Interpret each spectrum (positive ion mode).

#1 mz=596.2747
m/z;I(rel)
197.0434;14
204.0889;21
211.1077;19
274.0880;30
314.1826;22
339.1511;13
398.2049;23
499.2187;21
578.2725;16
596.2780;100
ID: No confident formula. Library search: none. Retention 1.1 min.

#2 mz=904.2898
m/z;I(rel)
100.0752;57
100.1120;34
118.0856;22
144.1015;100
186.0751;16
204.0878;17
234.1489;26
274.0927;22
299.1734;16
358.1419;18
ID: Small ions: 118.0856 C5H12NO2+, 100.1120 C6H14N+. No confident formula. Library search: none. Retention 1.9 min.

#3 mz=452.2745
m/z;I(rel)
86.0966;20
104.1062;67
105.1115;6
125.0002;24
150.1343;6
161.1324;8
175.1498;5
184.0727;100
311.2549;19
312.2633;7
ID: Best ion formula, uncertain: C21H43NO7P+. Class: Glycerophospholipids. Retention 3.2 min.
Fragment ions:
- 184.0727: C5H15NO4P+
- 161.1324: C12H17+
- 125.0002: C2H6O4P+
- 104.1062: C5H14NO+
- 86.0966: C5H12N+

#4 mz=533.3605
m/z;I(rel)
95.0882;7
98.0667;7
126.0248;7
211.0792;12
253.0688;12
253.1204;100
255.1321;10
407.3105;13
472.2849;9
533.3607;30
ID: Ranked ion formulas (unconfirmed): C27H53N2O6S+ 0.11. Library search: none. Retention 6.6 min.

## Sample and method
Species: Mus musculus
Mass spectrometer: impact
Genotype: ApoE knockout
Material: feces
Data set: ApoE-Knockout Mice Hypoxia Antibiotics
Keywords: Fecal, Mouse, Hypoxia
Repository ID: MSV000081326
